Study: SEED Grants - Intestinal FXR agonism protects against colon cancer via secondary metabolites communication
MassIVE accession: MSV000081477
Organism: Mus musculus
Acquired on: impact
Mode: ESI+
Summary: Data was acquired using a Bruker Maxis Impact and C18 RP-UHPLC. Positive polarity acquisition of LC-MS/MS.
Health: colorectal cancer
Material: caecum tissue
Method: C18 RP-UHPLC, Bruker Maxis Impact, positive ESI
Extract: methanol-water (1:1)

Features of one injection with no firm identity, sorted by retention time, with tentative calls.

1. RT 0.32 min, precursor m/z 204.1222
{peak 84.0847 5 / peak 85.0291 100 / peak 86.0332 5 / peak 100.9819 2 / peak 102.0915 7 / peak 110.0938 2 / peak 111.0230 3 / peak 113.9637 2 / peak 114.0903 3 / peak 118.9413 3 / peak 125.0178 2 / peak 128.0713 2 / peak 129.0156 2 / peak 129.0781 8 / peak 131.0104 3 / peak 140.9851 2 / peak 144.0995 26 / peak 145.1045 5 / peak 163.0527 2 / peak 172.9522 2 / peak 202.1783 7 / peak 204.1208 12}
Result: The ion is C9H18NO4+. A better scan would help confirm this.

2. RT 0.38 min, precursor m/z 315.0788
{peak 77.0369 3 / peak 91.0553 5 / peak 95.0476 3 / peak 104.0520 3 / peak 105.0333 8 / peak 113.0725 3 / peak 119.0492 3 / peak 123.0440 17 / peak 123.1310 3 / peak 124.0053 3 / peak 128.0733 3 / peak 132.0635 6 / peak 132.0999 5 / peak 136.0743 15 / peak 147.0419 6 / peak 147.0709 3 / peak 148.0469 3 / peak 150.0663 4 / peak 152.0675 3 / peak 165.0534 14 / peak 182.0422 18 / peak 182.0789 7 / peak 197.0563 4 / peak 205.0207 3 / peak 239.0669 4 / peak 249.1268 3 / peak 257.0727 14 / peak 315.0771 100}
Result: Tentatively EDTA, O=C(O)CN(CCN(CC(=O)O)CC(=O)O)CC(=O)O (C10H16N2O8, [M+Na]+).
Structure candidates for C10H16N2O8 [M+Na]+, most likely first: 58% EDTA, O=C(O)CN(CCN(CC(=O)O)CC(=O)O)CC(=O)O; 42% none of these
Fragment ions: 315.0771 precursor; 257.0727 C8H14N2NaO6+ (loss of C2H2O2); 182.0789 C7H13NNaO3+; 182.0422 C6H9NNaO4+; 165.0534 C9H9O3+; 152.0675 C6H11NNaO2+; 150.0663 C9H10O2+•; 147.0419 C7H8NaO2+; 136.0743 C8H10NO+; 123.0440 C7H7O2+; 119.0492 C8H7O+; 105.0333 C7H5O+

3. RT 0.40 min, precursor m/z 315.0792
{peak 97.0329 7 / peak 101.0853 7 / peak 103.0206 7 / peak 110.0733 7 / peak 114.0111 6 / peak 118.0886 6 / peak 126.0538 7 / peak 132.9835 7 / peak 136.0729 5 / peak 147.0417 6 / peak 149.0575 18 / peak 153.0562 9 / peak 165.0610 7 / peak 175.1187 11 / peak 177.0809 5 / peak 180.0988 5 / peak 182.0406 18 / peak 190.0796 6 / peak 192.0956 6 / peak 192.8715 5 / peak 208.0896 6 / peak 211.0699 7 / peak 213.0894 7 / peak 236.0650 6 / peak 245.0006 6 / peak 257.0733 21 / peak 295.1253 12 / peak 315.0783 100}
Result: Tentatively EDTA, O=C(O)CN(CCN(CC(=O)O)CC(=O)O)CC(=O)O (C10H16N2O8, [M+Na]+).

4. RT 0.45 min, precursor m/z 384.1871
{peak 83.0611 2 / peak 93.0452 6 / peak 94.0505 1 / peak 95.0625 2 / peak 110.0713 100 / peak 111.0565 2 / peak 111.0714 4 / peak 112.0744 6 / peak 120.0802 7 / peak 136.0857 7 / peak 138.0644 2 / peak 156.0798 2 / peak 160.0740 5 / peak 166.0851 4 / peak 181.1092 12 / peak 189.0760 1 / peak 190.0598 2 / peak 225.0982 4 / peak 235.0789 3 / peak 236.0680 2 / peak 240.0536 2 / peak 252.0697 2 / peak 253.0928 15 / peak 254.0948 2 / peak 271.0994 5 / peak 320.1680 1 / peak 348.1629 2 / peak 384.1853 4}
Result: C16H26N5O6+; most likely C16H25N5O6 as [M+H]+. No structure assigned. Likely class: Polypeptides.
Structure candidates for C16H25N5O6 [M+H]+, most likely first: 7% CC(C)CC(NC(=O)C(CC(=O)O)NC(=O)C(N)Cc1cnc[nH]1)C(=O)O; 6% CCC(C)C(NC(=O)C(CC(=O)O)NC(=O)C(N)Cc1cnc[nH]1)C(=O)O; 87% none of these
Fragment ions: 384.1853 precursor; 253.0928 C10H13N4O4+; 181.1092 C10H15NO2+•; 166.0851 C9H12NO2+; 136.0857 C7H10N3+; 120.0802 C8H10N+; 112.0744 C6H10NO+; 110.0713 C5H8N3+; 93.0452 C5H5N2+

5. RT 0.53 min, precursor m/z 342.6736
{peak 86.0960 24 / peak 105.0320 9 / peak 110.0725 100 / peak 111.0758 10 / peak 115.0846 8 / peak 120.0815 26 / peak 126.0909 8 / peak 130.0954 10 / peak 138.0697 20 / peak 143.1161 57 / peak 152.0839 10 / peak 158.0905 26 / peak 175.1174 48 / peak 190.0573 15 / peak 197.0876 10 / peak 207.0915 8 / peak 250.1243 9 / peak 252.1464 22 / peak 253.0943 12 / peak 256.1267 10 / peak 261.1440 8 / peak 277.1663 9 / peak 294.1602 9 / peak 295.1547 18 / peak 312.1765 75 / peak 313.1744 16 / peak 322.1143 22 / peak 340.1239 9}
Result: Small ions: 126.0909 C7H12NO+, 86.0960 C5H12N+. Often a marker: 86.0960 (leucine or isoleucine immonium); isomers are possible.

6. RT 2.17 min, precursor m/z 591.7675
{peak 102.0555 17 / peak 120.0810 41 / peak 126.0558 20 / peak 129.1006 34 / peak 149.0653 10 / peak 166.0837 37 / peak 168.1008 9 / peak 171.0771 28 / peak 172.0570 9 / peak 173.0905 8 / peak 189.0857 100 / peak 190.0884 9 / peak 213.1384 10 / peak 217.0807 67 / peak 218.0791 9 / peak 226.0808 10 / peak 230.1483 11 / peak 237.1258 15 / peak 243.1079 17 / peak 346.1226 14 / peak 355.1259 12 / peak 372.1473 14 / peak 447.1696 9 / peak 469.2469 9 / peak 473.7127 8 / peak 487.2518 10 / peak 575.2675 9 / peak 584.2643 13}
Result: Small ions: 120.0810 C8H10N+, 102.0555 C4H8NO2+. Often a marker: 120.0810 (phenylalanine immonium); isomers are possible.

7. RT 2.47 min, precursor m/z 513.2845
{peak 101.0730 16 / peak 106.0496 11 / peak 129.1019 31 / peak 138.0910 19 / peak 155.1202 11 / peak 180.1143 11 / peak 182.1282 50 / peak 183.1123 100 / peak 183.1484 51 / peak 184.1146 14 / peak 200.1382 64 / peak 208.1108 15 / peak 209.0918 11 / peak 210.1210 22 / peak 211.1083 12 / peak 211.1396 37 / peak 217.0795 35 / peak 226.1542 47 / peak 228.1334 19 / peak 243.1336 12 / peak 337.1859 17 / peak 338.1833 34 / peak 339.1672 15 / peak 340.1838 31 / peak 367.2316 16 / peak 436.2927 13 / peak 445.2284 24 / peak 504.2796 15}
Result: Small ions: 138.0910 C8H12NO+, 129.1019 C6H13N2O+, 106.0496 C3H8NO3+.

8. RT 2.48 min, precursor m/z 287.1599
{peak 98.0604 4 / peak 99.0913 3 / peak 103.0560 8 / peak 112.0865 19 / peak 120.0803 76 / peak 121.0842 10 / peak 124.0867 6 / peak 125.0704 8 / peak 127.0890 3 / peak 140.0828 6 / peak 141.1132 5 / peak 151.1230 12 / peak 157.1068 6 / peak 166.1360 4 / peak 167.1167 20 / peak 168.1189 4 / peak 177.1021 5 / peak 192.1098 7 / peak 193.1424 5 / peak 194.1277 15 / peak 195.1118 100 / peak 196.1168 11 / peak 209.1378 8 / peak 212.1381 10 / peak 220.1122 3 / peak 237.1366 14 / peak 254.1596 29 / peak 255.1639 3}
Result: Small ions: 151.1230 C9H15N2+, 120.0803 C8H10N+, 112.0865 C5H10N3+. Often a marker: 120.0803 (phenylalanine immonium); isomers are possible. Formula candidates: C14H19N6O+ (60% of fragment height).

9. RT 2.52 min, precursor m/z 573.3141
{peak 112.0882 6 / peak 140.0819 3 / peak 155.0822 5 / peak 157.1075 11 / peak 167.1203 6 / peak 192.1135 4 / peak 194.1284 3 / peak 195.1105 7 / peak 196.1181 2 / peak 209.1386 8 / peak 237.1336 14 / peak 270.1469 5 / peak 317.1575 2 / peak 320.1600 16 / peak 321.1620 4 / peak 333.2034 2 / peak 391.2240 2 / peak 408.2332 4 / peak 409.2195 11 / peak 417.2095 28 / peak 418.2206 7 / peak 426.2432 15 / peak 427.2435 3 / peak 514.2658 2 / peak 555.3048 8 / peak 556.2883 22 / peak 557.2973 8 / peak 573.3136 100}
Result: C27H41N8O6+; most likely C27H40N8O6 as [M+H]+. No structure assigned.
Structure candidates for C27H40N8O6 [M+H]+, most likely first: 50% NC(N)=NCCCC(N)C(=O)N1CCCC1C(=O)N1CCCC1C(=O)NCC(=O)NC(Cc1ccccc1)C(=O)O; 50% none of these
Fragment ions: 573.3136 precursor; 556.2883 C27H38N7O6+ (loss of NH3); 555.3048 C27H39N8O5+ (loss of H2O); 514.2658 C26H36N5O6+ (loss of CH5N3); 427.2435 C22H31N6O3+; 426.2432 C18H32N7O5+; 408.2332 C18H30N7O4+; 194.1284 C10H16N3O+; 157.1075 C6H13N4O+; 140.0819 C6H10N3O+

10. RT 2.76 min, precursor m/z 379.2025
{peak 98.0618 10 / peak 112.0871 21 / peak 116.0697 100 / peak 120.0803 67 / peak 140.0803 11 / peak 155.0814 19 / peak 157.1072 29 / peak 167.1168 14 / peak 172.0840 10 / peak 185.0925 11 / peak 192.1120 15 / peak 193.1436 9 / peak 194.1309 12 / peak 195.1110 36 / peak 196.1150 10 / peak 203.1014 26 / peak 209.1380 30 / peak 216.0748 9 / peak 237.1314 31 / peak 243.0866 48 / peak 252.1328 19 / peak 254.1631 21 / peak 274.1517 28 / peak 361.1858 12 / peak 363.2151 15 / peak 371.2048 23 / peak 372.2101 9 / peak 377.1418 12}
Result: Small ions: 157.1072 C6H13N4O+, 120.0803 C8H10N+, 116.0697 C5H10NO2+. Often a marker: 120.0803 (phenylalanine immonium); isomers are possible.

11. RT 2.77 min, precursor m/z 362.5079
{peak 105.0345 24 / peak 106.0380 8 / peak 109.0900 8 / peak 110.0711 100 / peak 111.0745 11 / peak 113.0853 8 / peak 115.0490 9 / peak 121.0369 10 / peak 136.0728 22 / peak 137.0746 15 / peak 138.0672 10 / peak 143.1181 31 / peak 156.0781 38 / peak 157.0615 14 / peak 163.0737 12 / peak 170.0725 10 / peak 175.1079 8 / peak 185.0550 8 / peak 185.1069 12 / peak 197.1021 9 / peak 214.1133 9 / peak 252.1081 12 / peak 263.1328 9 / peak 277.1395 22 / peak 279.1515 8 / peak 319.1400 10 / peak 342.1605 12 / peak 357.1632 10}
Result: Small ions: 143.1181 C7H15N2O+, 115.0490 C4H7N2O2+.

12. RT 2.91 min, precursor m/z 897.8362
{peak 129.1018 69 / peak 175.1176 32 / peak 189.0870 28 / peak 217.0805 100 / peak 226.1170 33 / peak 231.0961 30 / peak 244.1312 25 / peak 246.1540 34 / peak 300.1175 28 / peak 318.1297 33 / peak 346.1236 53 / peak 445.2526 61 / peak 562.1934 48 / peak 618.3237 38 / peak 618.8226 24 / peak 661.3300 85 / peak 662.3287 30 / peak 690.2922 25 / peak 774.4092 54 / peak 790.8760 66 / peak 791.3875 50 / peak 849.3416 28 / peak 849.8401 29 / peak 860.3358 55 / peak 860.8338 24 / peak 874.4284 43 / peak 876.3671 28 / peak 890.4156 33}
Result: Small ions: 129.1018 C6H13N2O+.

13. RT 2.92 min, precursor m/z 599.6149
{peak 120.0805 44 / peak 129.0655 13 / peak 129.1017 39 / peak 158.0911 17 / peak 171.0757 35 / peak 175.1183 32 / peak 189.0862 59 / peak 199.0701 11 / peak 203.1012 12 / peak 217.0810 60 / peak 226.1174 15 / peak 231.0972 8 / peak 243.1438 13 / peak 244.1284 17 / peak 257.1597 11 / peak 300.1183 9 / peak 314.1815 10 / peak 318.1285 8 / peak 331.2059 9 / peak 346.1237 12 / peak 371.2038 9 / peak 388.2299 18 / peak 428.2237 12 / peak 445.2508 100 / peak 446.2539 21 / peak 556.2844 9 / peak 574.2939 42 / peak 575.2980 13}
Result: Small ions: 171.0757 C7H11N2O3+, 158.0911 C6H12N3O2+, 129.0655 C5H9N2O2+, 120.0805 C8H10N+. Often a marker: 120.0805 (phenylalanine immonium); isomers are possible.

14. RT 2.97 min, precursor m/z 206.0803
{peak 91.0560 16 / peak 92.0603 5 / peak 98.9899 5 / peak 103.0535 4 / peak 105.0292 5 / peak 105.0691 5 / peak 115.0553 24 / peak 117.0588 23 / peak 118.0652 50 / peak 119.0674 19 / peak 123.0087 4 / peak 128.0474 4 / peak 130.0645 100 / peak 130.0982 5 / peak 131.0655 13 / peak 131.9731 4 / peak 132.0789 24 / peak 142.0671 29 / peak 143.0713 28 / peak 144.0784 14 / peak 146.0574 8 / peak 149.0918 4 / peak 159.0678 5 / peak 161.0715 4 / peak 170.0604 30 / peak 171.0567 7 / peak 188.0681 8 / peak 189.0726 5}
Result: The ion is C11H12NO3+. A better scan would help confirm this.

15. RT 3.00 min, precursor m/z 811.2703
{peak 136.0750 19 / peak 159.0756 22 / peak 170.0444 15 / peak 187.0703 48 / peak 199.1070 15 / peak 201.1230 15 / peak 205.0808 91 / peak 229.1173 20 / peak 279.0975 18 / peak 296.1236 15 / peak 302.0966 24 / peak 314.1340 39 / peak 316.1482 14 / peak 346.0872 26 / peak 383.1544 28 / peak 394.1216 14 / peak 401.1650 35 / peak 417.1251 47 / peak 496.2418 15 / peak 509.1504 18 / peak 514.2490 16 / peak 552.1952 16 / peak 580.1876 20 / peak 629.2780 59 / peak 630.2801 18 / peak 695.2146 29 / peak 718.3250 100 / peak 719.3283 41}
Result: Small ions: 159.0756 C6H11N2O3+.
